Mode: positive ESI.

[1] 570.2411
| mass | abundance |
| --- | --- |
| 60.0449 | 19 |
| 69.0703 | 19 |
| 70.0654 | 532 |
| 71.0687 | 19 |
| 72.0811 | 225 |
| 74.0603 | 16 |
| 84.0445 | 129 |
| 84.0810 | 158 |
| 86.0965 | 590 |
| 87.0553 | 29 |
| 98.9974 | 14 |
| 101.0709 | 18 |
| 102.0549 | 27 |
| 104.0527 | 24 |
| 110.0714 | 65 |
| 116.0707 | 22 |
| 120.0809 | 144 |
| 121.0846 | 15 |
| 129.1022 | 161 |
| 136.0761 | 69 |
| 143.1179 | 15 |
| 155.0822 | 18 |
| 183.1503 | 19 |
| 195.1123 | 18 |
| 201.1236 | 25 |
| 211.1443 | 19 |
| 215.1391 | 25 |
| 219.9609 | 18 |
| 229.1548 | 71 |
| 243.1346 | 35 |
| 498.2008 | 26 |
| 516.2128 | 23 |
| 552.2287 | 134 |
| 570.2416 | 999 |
Low-mass fragments fit 136.0761 C8H10NO+, 129.1022 C6H13N2O+, 120.0809 C8H10N+, 110.0714 C5H8N3+, 86.0965 C5H12N+, 84.0810 C5H10N+, 84.0445 C4H6NO+, 72.0811 C4H10N+, 70.0654 C4H8N+. Commonly read as 120.0809 (phenylalanine immonium), 86.0965 (leucine or isoleucine immonium), 84.0810 (lysine or pipecolate immonium), though other structures fit. Tentative formulas, best first: C30H34F2N3O6+ (95% of fragment height); C25H40N5O6S2+ (98% of fragment height). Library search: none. Elutes at 198 s.

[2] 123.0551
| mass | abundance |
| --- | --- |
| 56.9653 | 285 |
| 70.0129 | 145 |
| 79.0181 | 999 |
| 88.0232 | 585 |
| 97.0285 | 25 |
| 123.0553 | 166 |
C6H7N2O+; most likely C6H6N2O as [M+H]+. No structure assigned. Elutes at 198 s.

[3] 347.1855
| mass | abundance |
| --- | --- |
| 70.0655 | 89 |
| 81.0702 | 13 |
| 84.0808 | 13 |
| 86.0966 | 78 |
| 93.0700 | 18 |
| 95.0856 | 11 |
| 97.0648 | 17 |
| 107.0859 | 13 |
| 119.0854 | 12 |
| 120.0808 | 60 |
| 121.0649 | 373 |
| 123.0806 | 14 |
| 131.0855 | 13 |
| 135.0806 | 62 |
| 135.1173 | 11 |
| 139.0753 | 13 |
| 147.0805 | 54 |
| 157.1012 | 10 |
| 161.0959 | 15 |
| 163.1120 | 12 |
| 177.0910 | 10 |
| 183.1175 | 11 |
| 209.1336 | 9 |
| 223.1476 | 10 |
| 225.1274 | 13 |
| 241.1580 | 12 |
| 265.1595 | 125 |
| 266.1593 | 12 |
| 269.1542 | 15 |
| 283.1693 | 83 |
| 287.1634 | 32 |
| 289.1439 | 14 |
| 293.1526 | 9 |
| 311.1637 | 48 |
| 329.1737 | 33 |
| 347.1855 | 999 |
Mass differences fit 2 H2O to 311.1637, CH2O2 + H2O to 283.1693. Low-mass fragments fit 135.0806 C9H11O+, 121.0649 C8H9O+, 120.0808 C8H10N+, 86.0966 C5H12N+, 70.0655 C4H8N+. Commonly read as 120.0808 (phenylalanine immonium), 86.0966 (leucine or isoleucine immonium), 70.0655 (proline immonium), though other structures fit. Formula: undetermined. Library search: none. Elutes at 199 s.

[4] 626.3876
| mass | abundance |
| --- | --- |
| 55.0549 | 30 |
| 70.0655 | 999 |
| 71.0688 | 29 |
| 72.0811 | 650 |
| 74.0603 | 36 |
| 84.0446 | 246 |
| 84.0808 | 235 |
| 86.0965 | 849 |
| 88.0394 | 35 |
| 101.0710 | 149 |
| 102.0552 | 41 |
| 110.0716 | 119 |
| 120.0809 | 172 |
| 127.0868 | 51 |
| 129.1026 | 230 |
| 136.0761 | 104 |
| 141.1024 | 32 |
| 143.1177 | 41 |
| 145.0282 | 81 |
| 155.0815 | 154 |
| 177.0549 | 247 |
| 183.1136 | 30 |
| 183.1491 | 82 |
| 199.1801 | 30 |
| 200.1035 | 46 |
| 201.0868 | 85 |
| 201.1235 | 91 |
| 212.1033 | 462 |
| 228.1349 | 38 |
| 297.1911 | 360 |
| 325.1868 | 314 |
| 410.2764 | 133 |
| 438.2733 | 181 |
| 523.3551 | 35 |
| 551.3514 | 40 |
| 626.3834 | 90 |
[M+H]+ of C29H51N7O8; a weak lead is CCC(C)C(NC(=O)CNC(=O)C(CC(C)C)NC(=O)C1CCCN1)C(=O)NC(C(=O)NCC(=O)NCC(=O)O)C(C)CC or something close to it. Elutes at 199 s.
Fragment ions: 70.0655: C4H8N+; 72.0811: C4H10N+; 84.0446: C4H6NO+; 84.0808: C5H10N+; 86.0965: C5H12N+; 101.0710: C4H9N2O+; 102.0552: C4H8NO2+; 110.0716: C5H8N3+; 120.0809: C8H10N+; 127.0868: C6H11N2O+; 129.1026: C6H13N2O+; 136.0761: C8H10NO+; 143.1177: C7H15N2O+; 145.0282: C9H5O2+; 155.0815: C7H11N2O2+; 177.0549: C10H9O3+; 183.1491: C10H19N2O+; 200.1035: C8H14N3O3+; 201.0868: C8H13N2O4+; 201.1235: C9H17N2O3+; 212.1033: C9H14N3O3+; 626.3834: C29H52N7O8+ (precursor)

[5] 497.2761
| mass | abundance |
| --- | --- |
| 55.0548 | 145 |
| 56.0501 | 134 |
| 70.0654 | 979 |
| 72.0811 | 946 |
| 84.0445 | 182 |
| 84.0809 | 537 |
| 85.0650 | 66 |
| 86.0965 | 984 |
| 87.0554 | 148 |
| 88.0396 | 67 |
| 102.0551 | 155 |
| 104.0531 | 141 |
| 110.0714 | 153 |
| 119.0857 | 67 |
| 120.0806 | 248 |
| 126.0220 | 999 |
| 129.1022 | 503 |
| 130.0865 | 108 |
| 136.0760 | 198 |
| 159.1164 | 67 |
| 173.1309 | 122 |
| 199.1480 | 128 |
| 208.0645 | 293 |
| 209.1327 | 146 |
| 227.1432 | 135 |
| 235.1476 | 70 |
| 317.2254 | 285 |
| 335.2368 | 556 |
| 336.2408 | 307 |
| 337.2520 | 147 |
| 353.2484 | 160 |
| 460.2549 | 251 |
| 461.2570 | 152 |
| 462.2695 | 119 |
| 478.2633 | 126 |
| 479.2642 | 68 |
Best ion formula, uncertain: C25H38N4NaO5+. The call may need more than this one scan. Elutes at 200 s.
Fragment ions: 55.0548: C4H7+; 56.0501: C3H6N+; 70.0654: C4H8N+; 72.0811: C4H10N+; 84.0445: C4H6NO+; 84.0809: C5H10N+; 85.0650: C5H9O+; 86.0965: C5H12N+; 87.0554: C3H7N2O+; 88.0396: C3H6NO2+; 102.0551: C4H8NO2+; 110.0714: C5H8N3+; 119.0857: C9H11+; 120.0806: C8H10N+; 129.1022: C6H13N2O+; 130.0865: C6H12NO2+; 136.0760: C8H10NO+; 159.1164: C12H15+; 199.1480: C15H19+; 209.1327: C16H17+; 227.1432: C16H19O+; 235.1476: C18H19+; 336.2408: C20H31N3Na+; 479.2642: C25H36N4NaO4+ loss of H2O

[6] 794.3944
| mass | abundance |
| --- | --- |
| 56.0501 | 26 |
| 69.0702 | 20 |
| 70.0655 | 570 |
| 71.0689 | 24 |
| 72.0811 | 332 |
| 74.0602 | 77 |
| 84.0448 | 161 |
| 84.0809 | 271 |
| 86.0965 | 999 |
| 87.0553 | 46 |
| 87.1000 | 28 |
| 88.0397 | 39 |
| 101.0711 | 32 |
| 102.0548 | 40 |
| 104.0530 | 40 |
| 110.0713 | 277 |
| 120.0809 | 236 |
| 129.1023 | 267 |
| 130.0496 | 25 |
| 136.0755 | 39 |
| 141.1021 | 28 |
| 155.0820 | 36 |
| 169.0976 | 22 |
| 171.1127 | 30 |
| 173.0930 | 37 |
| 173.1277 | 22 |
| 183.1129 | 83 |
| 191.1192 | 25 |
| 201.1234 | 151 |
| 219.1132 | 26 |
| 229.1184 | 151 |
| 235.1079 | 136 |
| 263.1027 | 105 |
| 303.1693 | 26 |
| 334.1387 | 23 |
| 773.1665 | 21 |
Low-mass fragments fit 129.1023 C6H13N2O+, 120.0809 C8H10N+, 110.0713 C5H8N3+, 86.0965 C5H12N+, 84.0809 C5H10N+, 84.0448 C4H6NO+, 74.0602 C3H8NO+, 72.0811 C4H10N+, 70.0655 C4H8N+. Commonly read as 120.0809 (phenylalanine immonium), 110.0713 (histidine immonium), 86.0965 (leucine or isoleucine immonium), though other structures fit. Formula: undetermined. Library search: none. Elutes at 202 s.

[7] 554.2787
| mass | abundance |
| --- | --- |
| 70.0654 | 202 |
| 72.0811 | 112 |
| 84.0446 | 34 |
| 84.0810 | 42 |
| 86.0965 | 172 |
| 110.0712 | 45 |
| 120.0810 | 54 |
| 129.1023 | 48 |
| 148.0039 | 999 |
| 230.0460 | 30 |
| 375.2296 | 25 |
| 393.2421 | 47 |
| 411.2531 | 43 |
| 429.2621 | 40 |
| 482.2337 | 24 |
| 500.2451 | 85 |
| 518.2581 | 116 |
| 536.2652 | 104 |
Best ion formula, uncertain: C26H45NNaO8S+. Elutes at 204 s.
Structure candidates for C26H45NO8S [M+Na]+, most likely first: CC(CCC(=O)NCCS(=O)(=O)O)C1CCC2C3C(O)CC4C(O)C(O)CCC4(C)C3CC(O)C12C: 0.05; CC(CCC(=O)NCCS(=O)(=O)O)C1CCC2(O)C3C(O)CC4CC(O)CC(O)C4(C)C3CCC12C: 0.04; CC(CCC(=O)NCCS(=O)(=O)O)C1CCC2C3C(O)C(O)C4CC(O)CCC4(C)C3CC(O)C12C (in silico): 0.03; not listed: 0.88
Fragment ions: 70.0654: C4H8N+; 72.0811: C4H10N+; 84.0810: C5H10N+; 86.0965: C5H12N+; 120.0810: C8H10N+; 411.2531: C21H40NaO4S+; 536.2652: C26H43NNaO7S+ loss of H2O

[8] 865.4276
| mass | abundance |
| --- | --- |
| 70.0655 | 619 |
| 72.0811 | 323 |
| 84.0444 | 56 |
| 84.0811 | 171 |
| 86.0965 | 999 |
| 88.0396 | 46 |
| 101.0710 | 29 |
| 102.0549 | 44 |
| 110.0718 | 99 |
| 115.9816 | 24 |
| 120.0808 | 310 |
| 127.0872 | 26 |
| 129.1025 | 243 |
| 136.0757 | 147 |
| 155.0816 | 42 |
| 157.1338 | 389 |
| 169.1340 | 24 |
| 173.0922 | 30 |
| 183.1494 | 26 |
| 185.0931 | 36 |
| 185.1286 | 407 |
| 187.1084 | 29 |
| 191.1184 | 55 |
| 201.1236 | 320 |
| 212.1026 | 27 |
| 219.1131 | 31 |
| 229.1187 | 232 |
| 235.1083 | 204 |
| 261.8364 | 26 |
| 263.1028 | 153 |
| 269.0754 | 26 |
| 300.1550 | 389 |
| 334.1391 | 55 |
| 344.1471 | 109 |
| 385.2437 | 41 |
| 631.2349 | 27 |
Best ion formula, uncertain: C39H61N8O14+. Elutes at 204 s.
Fragment ions: 70.0655: C4H8N+; 72.0811: C4H10N+; 84.0444: C4H6NO+; 84.0811: C5H10N+; 86.0965: C5H12N+; 88.0396: C3H6NO2+; 102.0549: C4H8NO2+; 110.0718: C5H8N3+; 120.0808: C8H10N+; 129.1025: C6H13N2O+; 136.0757: C8H10NO+; 155.0816: C7H11N2O2+; 157.1338: C8H17N2O+; 185.1286: C9H17N2O2+; 191.1184: C11H15N2O+; 201.1236: C9H17N2O3+; 235.1083: C12H15N2O3+; 263.1028: C13H15N2O4+; 300.1550: C13H22N3O5+; 334.1391: C16H20N3O5+

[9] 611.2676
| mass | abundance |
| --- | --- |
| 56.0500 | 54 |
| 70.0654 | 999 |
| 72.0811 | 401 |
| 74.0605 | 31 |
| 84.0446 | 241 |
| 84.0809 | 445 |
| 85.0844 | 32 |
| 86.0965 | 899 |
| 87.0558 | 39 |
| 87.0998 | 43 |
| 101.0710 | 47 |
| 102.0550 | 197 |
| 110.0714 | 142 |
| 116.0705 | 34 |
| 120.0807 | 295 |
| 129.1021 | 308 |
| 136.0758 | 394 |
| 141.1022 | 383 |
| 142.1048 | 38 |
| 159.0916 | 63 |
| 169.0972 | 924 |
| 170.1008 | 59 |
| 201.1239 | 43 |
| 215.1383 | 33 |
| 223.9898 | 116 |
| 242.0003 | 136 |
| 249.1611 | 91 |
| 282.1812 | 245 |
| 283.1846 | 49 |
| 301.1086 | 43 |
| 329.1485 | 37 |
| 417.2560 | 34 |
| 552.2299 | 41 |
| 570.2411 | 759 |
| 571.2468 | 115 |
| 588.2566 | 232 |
Low-mass fragments fit 159.0916 C10H11N2+, 136.0758 C8H10NO+, 120.0807 C8H10N+, 110.0714 C5H8N3+, 102.0550 C4H8NO2+, 86.0965 C5H12N+, 84.0809 C5H10N+, 84.0446 C4H6NO+, 72.0811 C4H10N+, 70.0654 C4H8N+, 56.0500 C3H6N+. Commonly read as 136.0758 (tyrosine immonium), 120.0807 (phenylalanine immonium), 86.0965 (leucine or isoleucine immonium), though other structures fit. Formula: undetermined. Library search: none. Elutes at 204 s.

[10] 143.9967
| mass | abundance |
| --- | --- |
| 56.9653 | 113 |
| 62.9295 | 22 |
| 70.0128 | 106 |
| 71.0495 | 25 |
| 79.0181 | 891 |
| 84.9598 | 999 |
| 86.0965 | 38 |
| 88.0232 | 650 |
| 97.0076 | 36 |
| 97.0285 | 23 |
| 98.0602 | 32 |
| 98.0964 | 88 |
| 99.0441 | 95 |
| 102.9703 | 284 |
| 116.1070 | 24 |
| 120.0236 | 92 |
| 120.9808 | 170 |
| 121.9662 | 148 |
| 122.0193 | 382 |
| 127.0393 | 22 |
Likely inorganic or metal-containing ion. A better scan would help confirm this. Elutes at 205 s.

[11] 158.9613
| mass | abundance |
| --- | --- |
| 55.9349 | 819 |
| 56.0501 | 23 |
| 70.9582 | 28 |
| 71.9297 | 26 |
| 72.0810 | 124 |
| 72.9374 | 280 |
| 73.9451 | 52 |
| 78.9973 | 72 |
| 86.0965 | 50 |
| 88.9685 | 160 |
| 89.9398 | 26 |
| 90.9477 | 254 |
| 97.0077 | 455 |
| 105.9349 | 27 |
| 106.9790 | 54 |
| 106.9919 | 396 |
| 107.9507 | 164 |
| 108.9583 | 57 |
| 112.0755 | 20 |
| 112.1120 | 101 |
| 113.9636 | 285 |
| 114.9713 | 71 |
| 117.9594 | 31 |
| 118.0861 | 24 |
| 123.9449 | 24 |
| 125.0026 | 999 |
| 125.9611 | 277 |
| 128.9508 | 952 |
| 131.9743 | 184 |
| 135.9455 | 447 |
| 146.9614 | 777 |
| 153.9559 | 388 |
Likely inorganic or metal-containing ion. Elutes at 205 s.

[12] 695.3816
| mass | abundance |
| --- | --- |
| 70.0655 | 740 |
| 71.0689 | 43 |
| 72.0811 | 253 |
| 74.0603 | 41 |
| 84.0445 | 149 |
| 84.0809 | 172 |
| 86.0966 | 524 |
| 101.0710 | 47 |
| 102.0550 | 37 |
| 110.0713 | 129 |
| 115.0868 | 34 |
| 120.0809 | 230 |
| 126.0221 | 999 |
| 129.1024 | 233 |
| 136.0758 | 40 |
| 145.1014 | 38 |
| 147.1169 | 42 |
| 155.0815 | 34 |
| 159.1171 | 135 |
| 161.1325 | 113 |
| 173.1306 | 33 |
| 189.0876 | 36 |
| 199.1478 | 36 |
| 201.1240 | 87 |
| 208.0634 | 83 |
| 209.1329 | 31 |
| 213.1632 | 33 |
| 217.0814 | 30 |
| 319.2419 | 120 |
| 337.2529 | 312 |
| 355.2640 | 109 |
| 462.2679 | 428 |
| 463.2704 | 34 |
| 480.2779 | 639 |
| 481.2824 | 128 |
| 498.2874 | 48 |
C32H59N2O12S+; most likely C32H55NO12S as [M+NH4]+. No structure assigned. Elutes at 209 s.
Fragment ions: 70.0655: C4H8N+; 72.0811: C4H10N+; 74.0603: C3H8NO+; 84.0445: C4H6NO+; 84.0809: C5H10N+; 86.0966: C5H12N+; 101.0710: C4H9N2O+; 120.0809: C8H10N+; 126.0221: C2H8NO3S+; 129.1024: C6H13N2O+; 147.1169: C11H15+; 159.1171: C12H15+; 161.1325: C12H17+; 201.1240: C9H17N2O3+; 208.0634: C7H14NO4S+; 355.2640: C24H35O2+; 462.2679: C22H40NO9+

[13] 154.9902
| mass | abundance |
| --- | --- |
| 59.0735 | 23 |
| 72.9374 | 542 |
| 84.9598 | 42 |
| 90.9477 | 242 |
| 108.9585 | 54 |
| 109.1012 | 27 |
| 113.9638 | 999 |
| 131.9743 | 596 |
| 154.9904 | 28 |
Likely inorganic or metal-containing ion. Elutes at 211 s.

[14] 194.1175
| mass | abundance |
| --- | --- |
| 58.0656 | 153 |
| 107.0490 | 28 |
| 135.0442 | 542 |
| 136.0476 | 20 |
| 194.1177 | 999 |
[M]+ of C11H16NO2; best candidate, uncertain: (4-carboxyphenyl)methyl-trimethylazanium, C[N+](C)(C)Cc1ccc(C(=O)O)cc1. Elutes at 211 s.
Structure candidates for C11H16NO2 [M]+, most likely first: (4-carboxyphenyl)methyl-trimethylazanium, C[N+](C)(C)Cc1ccc(C(=O)O)cc1: 0.58; (3-carboxyphenyl)methyl-trimethylazanium, C[N+](C)(C)Cc1cccc(C(=O)O)c1: 0.06; not listed: 0.36
Fragment ions: 58.0656: C3H8N+; 107.0490: C7H7O+ loss of C4H9NO; 135.0442: C8H7O2+ loss of C3H9N; 194.1177: C11H16NO2+ (precursor)

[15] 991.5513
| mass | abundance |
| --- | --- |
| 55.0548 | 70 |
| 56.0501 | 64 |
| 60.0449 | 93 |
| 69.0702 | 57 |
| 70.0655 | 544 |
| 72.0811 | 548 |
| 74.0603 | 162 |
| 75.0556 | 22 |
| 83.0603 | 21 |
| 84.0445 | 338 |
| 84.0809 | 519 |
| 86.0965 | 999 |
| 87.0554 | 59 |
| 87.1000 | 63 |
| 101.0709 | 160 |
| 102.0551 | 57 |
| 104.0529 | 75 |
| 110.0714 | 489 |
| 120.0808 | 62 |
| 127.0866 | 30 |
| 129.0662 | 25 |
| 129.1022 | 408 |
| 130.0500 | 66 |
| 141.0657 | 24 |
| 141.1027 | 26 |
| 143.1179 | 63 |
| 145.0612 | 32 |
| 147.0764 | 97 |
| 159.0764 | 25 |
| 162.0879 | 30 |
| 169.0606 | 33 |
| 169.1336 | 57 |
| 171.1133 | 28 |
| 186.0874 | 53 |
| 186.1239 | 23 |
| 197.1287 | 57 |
Low-mass fragments fit 147.0764 C5H11N2O3+, 143.1179 C7H15N2O+, 130.0500 C5H8NO3+, 129.1022 C6H13N2O+, 120.0808 C8H10N+, 110.0714 C5H8N3+, 102.0551 C4H8NO2+, 101.0709 C4H9N2O+, 87.0554 C3H7N2O+, 86.0965 C5H12N+, 84.0809 C5H10N+, 84.0445 C4H6NO+, 74.0603 C3H8NO+, 72.0811 C4H10N+, 70.0655 C4H8N+, 69.0702 C5H9+, 60.0449 C2H6NO+, 56.0501 C3H6N+, 55.0548 C4H7+. Commonly read as 110.0714 (histidine immonium), 86.0965 (leucine or isoleucine immonium), 84.0809 (lysine or pipecolate immonium), though other structures fit. Formula: undetermined. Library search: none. Elutes at 212 s.

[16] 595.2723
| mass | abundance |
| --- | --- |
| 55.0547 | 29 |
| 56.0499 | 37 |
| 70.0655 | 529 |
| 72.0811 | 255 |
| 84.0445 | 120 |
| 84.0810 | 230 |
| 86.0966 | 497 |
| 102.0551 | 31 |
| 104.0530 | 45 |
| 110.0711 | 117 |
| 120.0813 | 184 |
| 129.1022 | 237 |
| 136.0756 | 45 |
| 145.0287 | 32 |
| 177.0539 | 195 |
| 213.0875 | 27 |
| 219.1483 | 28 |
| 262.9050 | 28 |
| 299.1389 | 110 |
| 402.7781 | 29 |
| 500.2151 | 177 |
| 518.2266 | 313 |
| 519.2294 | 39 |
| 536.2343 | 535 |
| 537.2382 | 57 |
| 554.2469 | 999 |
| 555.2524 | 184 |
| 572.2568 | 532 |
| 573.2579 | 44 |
Low-mass fragments fit 129.1022 C6H13N2O+, 120.0813 C8H10N+, 110.0711 C5H8N3+, 86.0966 C5H12N+, 84.0810 C5H10N+, 84.0445 C4H6NO+, 72.0811 C4H10N+, 70.0655 C4H8N+. Commonly read as 120.0813 (phenylalanine immonium), 86.0966 (leucine or isoleucine immonium), 84.0810 (lysine or pipecolate immonium), though other structures fit. Formula: undetermined. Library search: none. Elutes at 213 s.
